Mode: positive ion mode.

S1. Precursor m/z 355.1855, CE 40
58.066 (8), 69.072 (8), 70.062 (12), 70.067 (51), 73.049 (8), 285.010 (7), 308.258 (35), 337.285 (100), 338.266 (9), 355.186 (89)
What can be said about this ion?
Likely metal adduct ion. This scan alone may not settle the call. The spectrum may be mixed. Elutes at 7.1 min.

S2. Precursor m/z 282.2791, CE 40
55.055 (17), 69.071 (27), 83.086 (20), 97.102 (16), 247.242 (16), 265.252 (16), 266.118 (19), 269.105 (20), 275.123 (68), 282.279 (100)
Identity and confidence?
The ion is C18H36NO+. The spectrum may be mixed. Elutes at 7.1 min.
Annotated peaks: m/z 282.279 C18H36NO+ (precursor) | m/z 247.242 C18H31+ | m/z 97.102 C7H13+ | m/z 83.086 C6H11+ | m/z 69.071 C5H9+ | m/z 55.055 C4H7+

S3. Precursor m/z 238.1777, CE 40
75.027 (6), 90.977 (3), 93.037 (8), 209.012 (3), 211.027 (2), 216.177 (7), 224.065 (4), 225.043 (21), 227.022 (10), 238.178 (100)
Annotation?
No annotation. Elutes at 7.1 min.

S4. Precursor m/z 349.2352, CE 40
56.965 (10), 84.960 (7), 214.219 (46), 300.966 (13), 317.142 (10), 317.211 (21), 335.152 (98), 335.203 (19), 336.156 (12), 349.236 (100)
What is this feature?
No annotation. The spectrum may be mixed. Elutes at 7.1 min.

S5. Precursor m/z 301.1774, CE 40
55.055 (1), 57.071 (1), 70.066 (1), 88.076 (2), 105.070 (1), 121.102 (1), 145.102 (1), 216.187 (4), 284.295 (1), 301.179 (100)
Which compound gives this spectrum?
Small ions: 145.102 C11H13+, 121.102 C9H13+, 105.070 C8H9+, 88.076 C4H10NO+, 70.066 C4H8N+, 57.071 C4H9+. The spectrum may be mixed. Elutes at 7.2 min.

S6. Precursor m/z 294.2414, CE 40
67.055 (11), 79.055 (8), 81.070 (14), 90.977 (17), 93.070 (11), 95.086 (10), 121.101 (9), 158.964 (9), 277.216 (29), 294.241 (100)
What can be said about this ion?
Losses from the precursor: NH3 to 277.216. Small ions: 121.101 C9H13+, 95.086 C7H11+, 93.070 C7H9+, 81.070 C6H9+, 79.055 C6H7+, 67.055 C5H7+. Elutes at 7.2 min.

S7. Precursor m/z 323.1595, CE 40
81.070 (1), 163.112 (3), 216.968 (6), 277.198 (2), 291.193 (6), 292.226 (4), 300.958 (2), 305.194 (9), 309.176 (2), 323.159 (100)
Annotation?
Ion formula probably C16H23N2O5+. This spectrum alone may not be enough to confirm it. The spectrum may be mixed. Elutes at 7.2 min.

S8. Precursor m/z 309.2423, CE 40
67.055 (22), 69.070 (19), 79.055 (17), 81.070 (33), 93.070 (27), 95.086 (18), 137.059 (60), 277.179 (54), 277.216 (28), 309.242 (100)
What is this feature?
Losses from the precursor: CH4O to 277.216. Small ions: 95.086 C7H11+, 93.070 C7H9+, 81.070 C6H9+, 79.055 C6H7+, 69.070 C5H9+, 67.055 C5H7+. The spectrum may be mixed. Elutes at 7.2 min.

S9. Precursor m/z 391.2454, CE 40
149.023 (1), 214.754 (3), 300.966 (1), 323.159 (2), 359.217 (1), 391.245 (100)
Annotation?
Ion formula probably C21H36NaO5+. This scan alone may not settle the call. Elutes at 7.2 min.

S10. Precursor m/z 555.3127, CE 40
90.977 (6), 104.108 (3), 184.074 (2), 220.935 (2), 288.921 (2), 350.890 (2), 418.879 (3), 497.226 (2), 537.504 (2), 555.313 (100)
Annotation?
Small ions: 104.108 C5H14NO+. Elutes at 7.2 min.

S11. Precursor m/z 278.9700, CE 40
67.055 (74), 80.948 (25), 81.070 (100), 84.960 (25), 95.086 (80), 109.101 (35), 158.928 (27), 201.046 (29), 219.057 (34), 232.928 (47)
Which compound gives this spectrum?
Losses from the precursor: C2H6O to 232.928. Small ions: 67.055 C5H7+. The spectrum may be mixed. Elutes at 7.2 min.

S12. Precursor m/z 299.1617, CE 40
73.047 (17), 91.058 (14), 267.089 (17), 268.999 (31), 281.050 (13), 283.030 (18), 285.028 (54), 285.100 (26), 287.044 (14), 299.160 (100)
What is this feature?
Unassigned. Elutes at 7.2 min.

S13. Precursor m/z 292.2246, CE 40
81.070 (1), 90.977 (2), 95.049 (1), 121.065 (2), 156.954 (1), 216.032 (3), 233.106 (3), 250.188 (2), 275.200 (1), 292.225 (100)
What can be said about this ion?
The ion is C16H31NNaO2+. This ion alone may not settle the call. Elutes at 7.2 min.

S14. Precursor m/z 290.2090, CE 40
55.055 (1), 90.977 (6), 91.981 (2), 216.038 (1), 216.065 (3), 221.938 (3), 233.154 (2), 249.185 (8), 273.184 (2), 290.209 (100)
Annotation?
Losses from the precursor: NH3 to 273.184. Small ions: 55.055 C4H7+. Elutes at 7.2 min.

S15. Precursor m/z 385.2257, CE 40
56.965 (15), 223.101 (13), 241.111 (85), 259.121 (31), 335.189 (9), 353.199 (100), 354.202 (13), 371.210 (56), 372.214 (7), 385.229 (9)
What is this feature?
Losses from the precursor: CH4O to 353.199. Tentative formulas, best first: C17H37O7S+, score 0.18. Elutes at 7.2 min.

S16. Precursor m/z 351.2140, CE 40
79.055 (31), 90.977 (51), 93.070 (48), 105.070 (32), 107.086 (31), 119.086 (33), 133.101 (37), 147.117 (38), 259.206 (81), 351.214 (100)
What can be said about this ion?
Small ions: 147.117 C11H15+, 133.101 C10H13+, 119.086 C9H11+, 107.086 C8H11+, 105.070 C8H9+, 93.070 C7H9+, 79.055 C6H7+. The spectrum may be mixed. Elutes at 7.2 min.

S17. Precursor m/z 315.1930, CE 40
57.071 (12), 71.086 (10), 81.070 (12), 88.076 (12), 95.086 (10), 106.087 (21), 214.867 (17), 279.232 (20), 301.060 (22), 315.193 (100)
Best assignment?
Small ions: 106.087 C4H12NO2+, 95.086 C7H11+, 88.076 C4H10NO+, 81.070 C6H9+, 71.086 C5H11+. The spectrum may be mixed. Elutes at 7.2 min.

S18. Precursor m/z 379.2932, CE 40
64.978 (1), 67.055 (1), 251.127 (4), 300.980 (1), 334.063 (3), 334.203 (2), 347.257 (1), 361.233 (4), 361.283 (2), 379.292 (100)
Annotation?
Losses from the precursor: H2O to 361.283. Small ions: 67.055 C5H7+. The spectrum may be mixed. Elutes at 7.2 min.

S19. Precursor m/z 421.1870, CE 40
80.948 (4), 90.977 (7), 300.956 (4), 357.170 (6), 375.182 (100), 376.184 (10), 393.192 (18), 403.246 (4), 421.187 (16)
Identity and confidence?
Ion formula probably C15H29N6O6S+. This spectrum alone may not be enough to confirm it. Elutes at 7.2 min.
Annotated peaks: m/z 421.187 C15H29N6O6S+ (precursor) | m/z 393.192 C14H29N6O5S+ | m/z 375.182 C14H27N6O4S+
Possible structures for C15H28N6O6S [M+H]+ (probability): Arg-Asp-Met, CSCCC(NC(=O)C(CC(=O)O)NC(=O)C(N)CCCN=C(N)N)C(=O)O (18%) | other (82%)

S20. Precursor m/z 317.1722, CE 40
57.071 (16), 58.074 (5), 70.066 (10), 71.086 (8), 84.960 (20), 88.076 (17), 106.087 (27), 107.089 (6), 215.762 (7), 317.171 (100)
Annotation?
Small ions: 106.087 C4H12NO2+, 88.076 C4H10NO+, 71.086 C5H11+, 70.066 C4H8N+, 57.071 C4H9+. The spectrum may be mixed. Elutes at 7.2 min.

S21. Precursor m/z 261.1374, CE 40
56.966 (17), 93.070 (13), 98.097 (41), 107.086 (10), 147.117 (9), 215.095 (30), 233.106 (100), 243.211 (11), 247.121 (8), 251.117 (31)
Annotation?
Losses from the precursor: C2H4 to 233.106. Small ions: 107.086 C8H11+, 98.097 C6H12N+, 93.070 C7H9+. The spectrum may be mixed. Elutes at 7.2 min.

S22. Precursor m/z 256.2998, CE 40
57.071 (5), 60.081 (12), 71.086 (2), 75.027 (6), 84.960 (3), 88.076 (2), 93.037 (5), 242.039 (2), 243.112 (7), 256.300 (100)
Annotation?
The ion is C17H38N+. The spectrum may be mixed. Elutes at 7.2 min.

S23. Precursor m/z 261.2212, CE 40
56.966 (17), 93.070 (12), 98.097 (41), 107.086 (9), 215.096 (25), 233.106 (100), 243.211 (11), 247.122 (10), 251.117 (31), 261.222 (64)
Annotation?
The ion is C18H29O+. The spectrum may be mixed. Elutes at 7.2 min.

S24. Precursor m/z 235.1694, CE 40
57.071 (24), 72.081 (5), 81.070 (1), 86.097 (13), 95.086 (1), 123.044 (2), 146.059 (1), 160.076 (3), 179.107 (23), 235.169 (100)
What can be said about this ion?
Losses from the precursor: C4H8 to 179.107. Small ions: 123.044 C7H7O2+, 86.097 C5H12N+, 72.081 C4H10N+, 57.071 C4H9+. The spectrum may be mixed. Elutes at 7.2 min.

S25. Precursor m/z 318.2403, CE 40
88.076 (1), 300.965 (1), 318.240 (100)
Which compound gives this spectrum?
Ion formula probably C18H33NNaO2+. This ion alone may not settle the call. Elutes at 7.2 min.

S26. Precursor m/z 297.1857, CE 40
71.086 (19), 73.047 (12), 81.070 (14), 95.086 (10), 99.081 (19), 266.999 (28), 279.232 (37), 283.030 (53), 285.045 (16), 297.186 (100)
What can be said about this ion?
Reads as magnesium adduct ion (MgC14H29N2OS+). This scan alone may not settle the call. The spectrum may be mixed. Elutes at 7.2 min.

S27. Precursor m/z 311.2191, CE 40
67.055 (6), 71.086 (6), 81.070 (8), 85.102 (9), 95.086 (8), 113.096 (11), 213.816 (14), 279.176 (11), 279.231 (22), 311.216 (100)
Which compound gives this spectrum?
Small ions: 113.096 C7H13O+, 95.086 C7H11+, 85.102 C6H13+, 81.070 C6H9+, 71.086 C5H11+, 67.055 C5H7+. The spectrum may be mixed. Elutes at 7.2 min.

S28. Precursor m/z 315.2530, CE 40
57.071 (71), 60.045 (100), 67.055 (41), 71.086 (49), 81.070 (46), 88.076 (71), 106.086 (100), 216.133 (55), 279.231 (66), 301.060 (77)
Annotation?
Small ions: 106.086 C4H12NO2+, 88.076 C4H10NO+, 81.070 C6H9+, 71.086 C5H11+, 67.055 C5H7+, 60.045 C2H6NO+, 57.071 C4H9+. The spectrum may be mixed. Elutes at 7.2 min.

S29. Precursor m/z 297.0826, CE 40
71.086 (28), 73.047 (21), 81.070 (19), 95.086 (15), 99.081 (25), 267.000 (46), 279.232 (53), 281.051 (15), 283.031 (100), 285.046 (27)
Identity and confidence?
Likely metal adduct ion. The spectrum may be mixed. Elutes at 7.2 min.

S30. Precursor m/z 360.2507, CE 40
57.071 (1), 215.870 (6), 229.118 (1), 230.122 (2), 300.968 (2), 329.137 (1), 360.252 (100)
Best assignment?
Ion formula probably C20H35NNaO3+. This ion alone may not settle the call. Elutes at 7.2 min.

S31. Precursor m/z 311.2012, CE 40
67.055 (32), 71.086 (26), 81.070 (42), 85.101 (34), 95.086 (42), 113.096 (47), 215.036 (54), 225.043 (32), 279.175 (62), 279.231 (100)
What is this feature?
Losses from the precursor: CH4O to 279.175. Small ions: 113.096 C7H13O+, 95.086 C7H11+, 85.101 C6H13+, 81.070 C6H9+, 71.086 C5H11+, 67.055 C5H7+. The spectrum may be mixed. Elutes at 7.2 min.

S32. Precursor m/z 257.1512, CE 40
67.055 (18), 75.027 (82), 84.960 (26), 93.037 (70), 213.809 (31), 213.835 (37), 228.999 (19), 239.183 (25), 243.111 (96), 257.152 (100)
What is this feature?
The ion is C15H22NaO2+. This ion alone may not settle the call. The spectrum may be mixed. Elutes at 7.2 min.

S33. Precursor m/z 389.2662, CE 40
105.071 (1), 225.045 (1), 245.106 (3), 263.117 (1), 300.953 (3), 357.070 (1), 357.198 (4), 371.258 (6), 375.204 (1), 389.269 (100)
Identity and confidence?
Losses from the precursor: H2O to 371.258. Small ions: 105.071 C8H9+. Elutes at 7.2 min.

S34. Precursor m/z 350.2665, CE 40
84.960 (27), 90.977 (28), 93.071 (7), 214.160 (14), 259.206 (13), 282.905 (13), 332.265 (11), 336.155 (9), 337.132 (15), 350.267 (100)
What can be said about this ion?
Ion formula probably C19H37NNaO3+. This ion alone may not settle the call. The spectrum may be mixed. Elutes at 7.2 min.

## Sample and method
Species: Triticum aestivum
Instrument: Thermo Q Exactive HF-X Orbitrap
Sample metadata: method: positive polarity, C18; strain: Zhoumai 22; material: grain; extract: 80% methanol; chromatography: Reversed phase; Thermo Hypersil GOLD C18 (100 x 2.1mm, 1.9um); cultivar: ZM22
Title: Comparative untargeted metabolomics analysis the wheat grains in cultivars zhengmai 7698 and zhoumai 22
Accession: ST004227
